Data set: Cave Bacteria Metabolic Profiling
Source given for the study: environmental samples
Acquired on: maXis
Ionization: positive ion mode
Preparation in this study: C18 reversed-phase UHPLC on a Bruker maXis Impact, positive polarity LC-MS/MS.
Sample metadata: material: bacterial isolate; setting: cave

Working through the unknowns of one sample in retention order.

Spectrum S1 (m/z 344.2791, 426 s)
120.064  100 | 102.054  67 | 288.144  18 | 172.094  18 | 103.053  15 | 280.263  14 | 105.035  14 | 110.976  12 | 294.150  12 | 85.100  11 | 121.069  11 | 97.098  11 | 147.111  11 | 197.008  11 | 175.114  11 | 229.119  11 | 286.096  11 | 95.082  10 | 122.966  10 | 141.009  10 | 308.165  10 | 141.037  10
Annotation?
The ion is C19H38NO4+. Some main peaks are unassigned, so the spectrum may be mixed.

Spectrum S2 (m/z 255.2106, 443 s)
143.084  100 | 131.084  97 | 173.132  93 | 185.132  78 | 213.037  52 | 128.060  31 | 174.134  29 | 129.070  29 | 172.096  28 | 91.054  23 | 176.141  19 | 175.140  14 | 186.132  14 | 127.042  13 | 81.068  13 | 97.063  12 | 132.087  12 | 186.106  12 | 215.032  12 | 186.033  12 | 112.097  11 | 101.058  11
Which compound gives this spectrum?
The ion is C19H27+. A better scan would help confirm this.
Peak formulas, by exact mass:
  81.068: C6H9+
  91.054: C7H7+
  129.070: C10H9+
  131.084: C10H11+
  143.084: C11H11+
  173.132: C13H17+
  185.132: C14H17+
Candidates, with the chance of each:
  0.28 18-Norabieta-8,11,13-trien-4-ol, CC(C)c1ccc2c(c1)CCC1C(C)(O)CCCC21C as [M+H-H2O]+
  0.05 CC1=CCCC2(C)c3ccc(C(C)C)cc3CCC12 as [M+H]+ (in silico)
  0.03 CC1=CCC2(C)c3ccc(C(C)C)cc3CCC2C1 as [M+H]+
  0.64 other

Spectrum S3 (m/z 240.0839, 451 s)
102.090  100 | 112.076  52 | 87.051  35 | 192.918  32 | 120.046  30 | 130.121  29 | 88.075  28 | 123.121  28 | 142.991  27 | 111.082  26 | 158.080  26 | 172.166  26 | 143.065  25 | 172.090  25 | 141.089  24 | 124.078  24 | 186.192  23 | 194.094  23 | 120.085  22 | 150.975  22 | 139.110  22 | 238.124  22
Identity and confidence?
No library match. No confident formula. Low-mass fragments fit 124.078 C7H10NO+, 88.075 C4H10NO+.
